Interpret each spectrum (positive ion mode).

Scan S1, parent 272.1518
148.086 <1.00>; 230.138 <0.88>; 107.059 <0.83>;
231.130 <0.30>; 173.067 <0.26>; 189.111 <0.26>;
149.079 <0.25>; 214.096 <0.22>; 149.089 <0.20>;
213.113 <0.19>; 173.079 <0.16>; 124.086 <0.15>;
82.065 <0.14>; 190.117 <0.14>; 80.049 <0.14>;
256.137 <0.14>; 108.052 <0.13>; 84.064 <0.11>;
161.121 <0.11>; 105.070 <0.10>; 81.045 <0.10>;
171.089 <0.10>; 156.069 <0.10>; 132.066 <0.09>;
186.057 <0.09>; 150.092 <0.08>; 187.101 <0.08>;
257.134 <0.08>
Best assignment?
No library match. Formula: undetermined. Small ions: 105.070 C8H9+, 82.065 C5H8N+, 81.045 C4H5N2+, 80.049 C5H6N+. Eluted at 507 s.

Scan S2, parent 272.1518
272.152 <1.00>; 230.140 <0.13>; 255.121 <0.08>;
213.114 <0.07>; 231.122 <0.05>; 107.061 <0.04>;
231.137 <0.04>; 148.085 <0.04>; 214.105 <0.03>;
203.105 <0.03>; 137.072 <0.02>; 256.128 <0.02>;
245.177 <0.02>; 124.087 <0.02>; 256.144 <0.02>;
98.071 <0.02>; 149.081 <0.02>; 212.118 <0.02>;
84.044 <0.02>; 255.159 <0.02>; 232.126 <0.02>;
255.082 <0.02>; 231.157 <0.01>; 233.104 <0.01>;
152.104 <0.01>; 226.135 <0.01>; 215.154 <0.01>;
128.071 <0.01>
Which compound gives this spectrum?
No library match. Formula: undetermined. Small ions: 124.087 C6H10N3+, 107.061 C6H7N2+, 98.071 C4H8N3+. Eluted at 505 s.

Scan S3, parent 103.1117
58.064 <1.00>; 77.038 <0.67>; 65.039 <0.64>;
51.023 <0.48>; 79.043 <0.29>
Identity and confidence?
Ion formula probably C6H15O+. This scan alone may not settle the call. Much of the strong signal is not assigned to this ion. Eluted at 510 s.

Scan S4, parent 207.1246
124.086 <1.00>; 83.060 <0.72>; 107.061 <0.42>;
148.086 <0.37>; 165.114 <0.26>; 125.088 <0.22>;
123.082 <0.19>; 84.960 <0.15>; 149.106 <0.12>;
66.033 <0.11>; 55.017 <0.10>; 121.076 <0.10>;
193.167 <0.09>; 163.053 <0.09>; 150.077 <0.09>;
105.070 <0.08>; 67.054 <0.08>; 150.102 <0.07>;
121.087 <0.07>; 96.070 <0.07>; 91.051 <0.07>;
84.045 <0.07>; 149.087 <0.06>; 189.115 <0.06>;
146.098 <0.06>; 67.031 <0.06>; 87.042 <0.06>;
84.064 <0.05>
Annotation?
Ion formula probably C10H15N4O+. Eluted at 497 s.
Fragment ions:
  m/z 165.114 C8H13N4+ (C2H2O lost)
  m/z 150.102 C8H12N3+ (C2H3NO lost)
  m/z 148.086 C8H10N3+ (C2H5NO lost)
  m/z 124.086 C6H10N3+ (C4H5NO lost)
  m/z 121.076 C7H9N2+ (C3H6N2O lost)
  m/z 107.061 C6H7N2+
  m/z 105.070 C8H9+
  m/z 84.045 C4H6NO+
  m/z 83.060 C4H7N2+
  m/z 67.054 C5H7+
  m/z 66.033 C4H4N+
  m/z 55.017 C3H3O+

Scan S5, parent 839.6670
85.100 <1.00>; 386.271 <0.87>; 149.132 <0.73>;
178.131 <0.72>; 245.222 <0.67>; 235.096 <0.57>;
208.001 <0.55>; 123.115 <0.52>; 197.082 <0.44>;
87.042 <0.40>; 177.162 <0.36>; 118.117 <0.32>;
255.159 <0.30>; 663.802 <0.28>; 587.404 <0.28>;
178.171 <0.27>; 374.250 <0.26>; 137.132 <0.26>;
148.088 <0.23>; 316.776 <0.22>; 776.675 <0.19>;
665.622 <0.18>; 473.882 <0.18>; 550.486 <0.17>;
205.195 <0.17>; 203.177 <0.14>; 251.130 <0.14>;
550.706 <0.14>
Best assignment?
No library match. Formula: undetermined. Small ions: 149.132 C11H17+, 137.132 C10H17+. Eluted at 517 s.

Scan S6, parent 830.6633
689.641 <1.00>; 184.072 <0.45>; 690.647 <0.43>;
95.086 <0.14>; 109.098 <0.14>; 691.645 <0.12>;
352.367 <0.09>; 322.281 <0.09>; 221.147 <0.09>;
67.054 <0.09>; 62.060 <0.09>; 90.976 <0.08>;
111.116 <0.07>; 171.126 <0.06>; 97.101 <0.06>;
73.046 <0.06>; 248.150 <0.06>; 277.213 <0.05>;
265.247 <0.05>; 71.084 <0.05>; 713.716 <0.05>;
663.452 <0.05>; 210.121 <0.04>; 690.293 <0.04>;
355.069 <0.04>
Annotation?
Ion formula C47H93NO8P+; adduct and structure open. Eluted at 500 s.

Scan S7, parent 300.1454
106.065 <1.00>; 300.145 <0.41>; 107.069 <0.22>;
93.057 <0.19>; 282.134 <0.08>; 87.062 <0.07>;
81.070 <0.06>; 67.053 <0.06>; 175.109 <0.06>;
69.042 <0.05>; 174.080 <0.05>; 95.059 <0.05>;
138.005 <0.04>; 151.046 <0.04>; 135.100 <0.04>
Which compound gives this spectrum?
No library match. Tentative formulas, best first: C14H22NO6+ 0.50. Small ions: 106.065 C7H8N+, 81.070 C6H9+. Eluted at 525 s.

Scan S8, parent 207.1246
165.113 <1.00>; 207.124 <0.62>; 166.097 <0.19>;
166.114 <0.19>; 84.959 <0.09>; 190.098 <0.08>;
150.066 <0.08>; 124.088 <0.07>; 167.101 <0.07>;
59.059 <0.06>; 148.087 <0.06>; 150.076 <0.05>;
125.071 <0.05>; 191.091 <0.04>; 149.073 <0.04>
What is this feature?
Ion C10H15N4O+, likely [M+H]+ of C10H14N4O; structure open. Eluted at 494 s.
Fragment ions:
  m/z 207.124 C10H15N4O+ (precursor)
  m/z 190.098 C10H12N3O+ (NH3 lost)
  m/z 166.097 C8H12N3O+ (C2H3N lost)
  m/z 165.113 C8H13N4+ (C2H2O lost)
  m/z 150.066 C7H8N3O+ (C3H7N lost)
  m/z 148.087 C8H10N3+ (C2H5NO lost)
  m/z 125.071 C6H9N2O+ (C4H6N2 lost)
  m/z 59.059 C2H7N2+

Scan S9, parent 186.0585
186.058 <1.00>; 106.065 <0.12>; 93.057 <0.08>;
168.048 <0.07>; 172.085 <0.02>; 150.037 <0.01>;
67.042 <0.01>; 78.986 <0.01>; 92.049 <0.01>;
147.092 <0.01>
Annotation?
Ion C8H12NO2S+, likely [M+H]+ of C8H11NO2S; structure open. Likely class: Pyridines and derivatives. This scan alone may not settle the call. Eluted at 504 s.
Fragment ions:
  m/z 186.058 C8H12NO2S+ (precursor)
  m/z 168.048 C8H10NOS+ (H2O lost)
  m/z 150.037 C8H8NS+ (2 H2O lost)
  m/z 106.065 C7H8N+ (CH4O2S lost)
  m/z 93.057 C6H7N+•
  m/z 92.049 C6H6N+ (C2H6O2S lost)

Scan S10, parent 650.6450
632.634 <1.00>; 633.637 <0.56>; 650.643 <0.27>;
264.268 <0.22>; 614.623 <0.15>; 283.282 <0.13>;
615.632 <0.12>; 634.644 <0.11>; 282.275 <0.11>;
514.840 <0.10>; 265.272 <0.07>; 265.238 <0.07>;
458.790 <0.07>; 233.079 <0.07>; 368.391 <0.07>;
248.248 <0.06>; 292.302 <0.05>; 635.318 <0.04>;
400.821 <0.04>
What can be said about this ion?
Ion C42H84NO3+, likely [M+H]+ of C42H83NO3; structure open. Likely class: Sphingolipids. Eluted at 502 s.
Fragment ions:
  m/z 650.643 C42H84NO3+ (precursor)
  m/z 632.634 C42H82NO2+ (H2O lost)
  m/z 614.623 C42H80NO+ (2 H2O lost)
  m/z 264.268 C18H34N+

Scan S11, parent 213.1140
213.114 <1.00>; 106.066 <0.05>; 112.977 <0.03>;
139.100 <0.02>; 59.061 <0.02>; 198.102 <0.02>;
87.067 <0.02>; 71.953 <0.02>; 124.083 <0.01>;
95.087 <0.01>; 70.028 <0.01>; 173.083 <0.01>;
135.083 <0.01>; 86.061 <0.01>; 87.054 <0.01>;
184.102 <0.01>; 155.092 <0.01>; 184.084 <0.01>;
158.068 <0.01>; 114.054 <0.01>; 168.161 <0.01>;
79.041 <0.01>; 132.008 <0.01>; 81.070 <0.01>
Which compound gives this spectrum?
Ion formula C12H13N4+; adduct and structure open. This ion alone may not settle the call. Eluted at 510 s.

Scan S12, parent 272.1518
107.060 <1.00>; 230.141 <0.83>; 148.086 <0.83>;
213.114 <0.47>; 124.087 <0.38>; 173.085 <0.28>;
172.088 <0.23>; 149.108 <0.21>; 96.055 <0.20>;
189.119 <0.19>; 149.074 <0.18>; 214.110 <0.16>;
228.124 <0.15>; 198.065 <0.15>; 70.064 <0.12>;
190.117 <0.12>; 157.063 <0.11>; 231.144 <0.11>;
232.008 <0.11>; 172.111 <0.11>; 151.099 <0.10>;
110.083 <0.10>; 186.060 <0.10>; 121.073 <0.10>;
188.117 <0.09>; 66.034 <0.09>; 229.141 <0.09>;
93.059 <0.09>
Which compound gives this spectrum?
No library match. Formula: undetermined. Precursor loses C2H2O to 230.141. Small ions: 149.108 C9H13N2+, 107.060 C6H7N2+, 96.055 C4H6N3+, 66.034 C4H4N+. Eluted at 505 s.

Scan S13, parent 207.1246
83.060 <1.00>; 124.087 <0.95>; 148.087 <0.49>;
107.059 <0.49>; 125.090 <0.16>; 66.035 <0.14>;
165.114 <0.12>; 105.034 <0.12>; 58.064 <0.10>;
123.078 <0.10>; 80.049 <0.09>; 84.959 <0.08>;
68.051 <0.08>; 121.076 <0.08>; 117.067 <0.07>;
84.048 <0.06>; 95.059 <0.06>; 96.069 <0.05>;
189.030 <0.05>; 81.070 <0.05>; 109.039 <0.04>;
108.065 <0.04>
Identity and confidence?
Ion C10H15N4O+, likely [M+H]+ of C10H14N4O; structure open. This scan alone may not settle the call. Eluted at 525 s.
Fragment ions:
  m/z 165.114 C8H13N4+ (C2H2O lost)
  m/z 148.087 C8H10N3+ (C2H5NO lost)
  m/z 124.087 C6H10N3+ (C4H5NO lost)
  m/z 121.076 C7H9N2+ (C3H6N2O lost)
  m/z 109.039 C5H5N2O+ (C5H10N2 lost)
  m/z 105.034 C7H5O+
  m/z 83.060 C4H7N2+
  m/z 81.070 C6H9+
  m/z 80.049 C5H6N+

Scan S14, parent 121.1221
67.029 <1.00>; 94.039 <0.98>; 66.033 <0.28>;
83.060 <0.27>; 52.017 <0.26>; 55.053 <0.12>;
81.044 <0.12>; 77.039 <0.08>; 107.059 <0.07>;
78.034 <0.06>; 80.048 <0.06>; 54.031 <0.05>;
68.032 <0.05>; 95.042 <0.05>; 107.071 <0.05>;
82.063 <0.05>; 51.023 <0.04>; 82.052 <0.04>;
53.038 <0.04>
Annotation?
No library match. Formula: undetermined. Eluted at 507 s.

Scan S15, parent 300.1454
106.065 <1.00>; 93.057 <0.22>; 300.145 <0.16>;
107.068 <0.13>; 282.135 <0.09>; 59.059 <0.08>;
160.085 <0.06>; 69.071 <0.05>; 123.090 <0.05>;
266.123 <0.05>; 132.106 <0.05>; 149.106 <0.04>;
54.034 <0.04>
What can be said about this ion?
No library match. Tentative formulas, best first: C14H22NO6+ 0.35. Small ions: 106.065 C7H8N+. Eluted at 523 s.

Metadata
Organism or sample type: Mus musculus
Method: lipidomics CSH positive MS/MS
Material: gastric corpus isolated glands
Title: Metabolomics Workbench ST000354 - GNPS - Metabolite comparison of mouse gastric tissue and glands
